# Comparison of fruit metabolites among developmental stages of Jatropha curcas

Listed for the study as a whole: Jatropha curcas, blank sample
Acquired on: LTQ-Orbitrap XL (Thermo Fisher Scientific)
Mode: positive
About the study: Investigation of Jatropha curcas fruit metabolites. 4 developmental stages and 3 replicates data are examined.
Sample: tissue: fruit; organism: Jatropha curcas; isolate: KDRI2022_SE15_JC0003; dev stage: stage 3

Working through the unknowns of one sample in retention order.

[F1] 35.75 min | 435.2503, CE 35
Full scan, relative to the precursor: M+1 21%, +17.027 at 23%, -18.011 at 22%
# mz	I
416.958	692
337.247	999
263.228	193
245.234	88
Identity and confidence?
Tentative composition C21H40O7P+. This scan alone may not settle the call. Much of the strong signal is not assigned to this ion.

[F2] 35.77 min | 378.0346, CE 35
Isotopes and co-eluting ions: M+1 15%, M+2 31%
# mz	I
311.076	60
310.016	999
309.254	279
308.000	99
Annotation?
Likely inorganic or metal-containing ion. This scan alone may not settle the call.

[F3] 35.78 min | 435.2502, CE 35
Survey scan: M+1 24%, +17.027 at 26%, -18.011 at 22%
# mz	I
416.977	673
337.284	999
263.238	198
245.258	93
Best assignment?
Tentative composition C21H40O7P+. This scan alone may not settle the call. Much of the strong signal is not assigned to this ion.

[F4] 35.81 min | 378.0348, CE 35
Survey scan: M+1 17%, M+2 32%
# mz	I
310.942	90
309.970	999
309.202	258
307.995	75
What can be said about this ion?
Likely inorganic or metal-containing ion. This scan alone may not settle the call.

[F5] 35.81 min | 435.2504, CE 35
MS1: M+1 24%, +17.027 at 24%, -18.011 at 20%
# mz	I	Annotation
417.033	572
416.333	86
337.252	999	C17H38O4P+ (C4H2O3 lost)
245.250	85	C15H33O2+
Which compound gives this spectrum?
Tentatively the lipid LPA 18:2 (C21H39O7P, [M+H]+). This scan alone may not settle the call.

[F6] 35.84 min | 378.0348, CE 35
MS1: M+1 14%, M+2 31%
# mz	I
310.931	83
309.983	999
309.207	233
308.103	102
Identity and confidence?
Likely inorganic or metal-containing ion.

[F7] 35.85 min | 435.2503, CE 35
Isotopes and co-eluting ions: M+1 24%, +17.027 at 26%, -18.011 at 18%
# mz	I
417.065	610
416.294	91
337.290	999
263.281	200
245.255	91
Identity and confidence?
Tentative composition C21H40O7P+. This scan alone may not settle the call. Much of the strong signal is not assigned to this ion.

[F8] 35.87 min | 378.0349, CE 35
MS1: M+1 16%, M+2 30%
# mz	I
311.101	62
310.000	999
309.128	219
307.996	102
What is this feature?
Likely inorganic or metal-containing ion. This scan alone may not settle the call.
